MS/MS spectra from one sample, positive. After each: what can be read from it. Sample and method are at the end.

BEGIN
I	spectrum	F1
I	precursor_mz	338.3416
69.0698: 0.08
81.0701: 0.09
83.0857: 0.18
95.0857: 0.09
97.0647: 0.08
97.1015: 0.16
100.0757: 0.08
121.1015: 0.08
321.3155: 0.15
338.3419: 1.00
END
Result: Likely formula C22H43NO ([M+H]+, ion C22H44NO+). It comes off at 19.1 min.
Peaks: 69.0698: C5H9+; 81.0701: C6H9+; 83.0857: C6H11+; 95.0857: C7H11+; 97.0647: C6H9O+; 97.1015: C7H13+; 100.0757: C5H10NO+; 121.1015: C9H13+; 321.3155: C22H41O+ loss of NH3; 338.3419: C22H44NO+ (precursor)

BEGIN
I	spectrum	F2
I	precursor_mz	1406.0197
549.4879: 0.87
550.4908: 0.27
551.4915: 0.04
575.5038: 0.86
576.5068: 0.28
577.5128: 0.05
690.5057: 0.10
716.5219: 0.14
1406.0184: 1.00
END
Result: Tentative composition C74H148N2NaO16P2+. Another ion of the same compound would help confirm this. Some main peaks are unassigned, so the spectrum may be mixed. It comes off at 19.4 min.

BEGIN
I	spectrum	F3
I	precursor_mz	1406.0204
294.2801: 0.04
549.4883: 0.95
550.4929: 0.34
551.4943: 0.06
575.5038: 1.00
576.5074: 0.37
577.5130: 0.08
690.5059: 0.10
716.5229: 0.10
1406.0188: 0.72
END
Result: Tentative composition C74H148N2NaO16P2+. Another ion of the same compound would help confirm this. Some main peaks are unassigned, so the spectrum may be mixed. It comes off at 19.5 min.

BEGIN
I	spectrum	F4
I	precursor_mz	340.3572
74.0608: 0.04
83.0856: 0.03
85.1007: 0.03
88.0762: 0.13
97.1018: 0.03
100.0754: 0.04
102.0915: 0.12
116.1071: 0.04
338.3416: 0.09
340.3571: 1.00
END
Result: Tentatively Docosanamide, CCCCCCCCCCCCCCCCCCCCCC(N)=O or a related isomer (C22H45NO, [M+H]+). It comes off at 20.1 min.
Chance of each structure for C22H45NO [M+H]+: 68% Docosanamide, CCCCCCCCCCCCCCCCCCCCCC(N)=O; 32% other
Peaks: 74.0608: C3H8NO+; 83.0856: C6H11+; 85.1007: C6H13+; 88.0762: C4H10NO+; 97.1018: C7H13+; 100.0754: C5H10NO+; 102.0915: C5H12NO+; 116.1071: C6H14NO+; 340.3571: C22H46NO+ (precursor)

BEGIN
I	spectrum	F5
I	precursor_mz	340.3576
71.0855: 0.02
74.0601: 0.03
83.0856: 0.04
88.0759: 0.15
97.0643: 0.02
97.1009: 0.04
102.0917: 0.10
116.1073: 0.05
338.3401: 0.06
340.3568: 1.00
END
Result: Tentatively Docosanamide, CCCCCCCCCCCCCCCCCCCCCC(N)=O or a related isomer (C22H45NO, [M+H]+). It comes off at 20.2 min.
Chance of each structure for C22H45NO [M+H]+: 69% Docosanamide, CCCCCCCCCCCCCCCCCCCCCC(N)=O; 31% other
Peaks: 71.0855: C5H11+; 74.0601: C3H8NO+; 83.0856: C6H11+; 88.0759: C4H10NO+; 97.0643: C6H9O+; 97.1009: C7H13+; 102.0917: C5H12NO+; 116.1073: C6H14NO+; 340.3568: C22H46NO+ (precursor)

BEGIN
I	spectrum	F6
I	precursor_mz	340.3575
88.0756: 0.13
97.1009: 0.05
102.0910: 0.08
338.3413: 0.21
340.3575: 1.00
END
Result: Likely formula C22H45NO ([M+H]+, ion C22H46NO+). It comes off at 20.3 min.
Chance of each structure for C22H45NO [M+H]+: 41% Docosanamide, CCCCCCCCCCCCCCCCCCCCCC(N)=O; 59% other
Peaks: 88.0756: C4H10NO+; 97.1009: C7H13+; 102.0910: C5H12NO+; 340.3575: C22H46NO+ (precursor)

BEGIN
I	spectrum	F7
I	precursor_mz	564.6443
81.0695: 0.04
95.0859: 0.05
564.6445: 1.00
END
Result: Ion formula C39H82N+; adduct and structure open. This scan alone may not settle the call. It comes off at 23.5 min.

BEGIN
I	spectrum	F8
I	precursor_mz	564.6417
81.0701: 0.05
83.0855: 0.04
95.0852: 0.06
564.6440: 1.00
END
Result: Ion formula C39H82N+; adduct and structure open. This scan alone may not settle the call. It comes off at 23.6 min.

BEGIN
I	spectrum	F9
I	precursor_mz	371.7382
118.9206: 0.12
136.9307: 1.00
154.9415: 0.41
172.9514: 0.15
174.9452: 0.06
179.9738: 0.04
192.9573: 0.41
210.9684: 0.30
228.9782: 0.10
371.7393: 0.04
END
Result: Reads as inorganic or metal-containing ion. It comes off at 24.0 min.

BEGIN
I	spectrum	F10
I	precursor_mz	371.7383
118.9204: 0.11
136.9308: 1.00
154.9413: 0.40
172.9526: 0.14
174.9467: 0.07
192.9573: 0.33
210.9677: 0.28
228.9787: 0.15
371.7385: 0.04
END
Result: Reads as inorganic or metal-containing ion. It comes off at 24.1 min.

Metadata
Sample origin: Pseudoalteromonas
MS platform: impact II
Material: bacterial culture from coral isolate
Extract: fresh (wet) material
Tags: microbeMAAST, Burkholderia, Virbrio
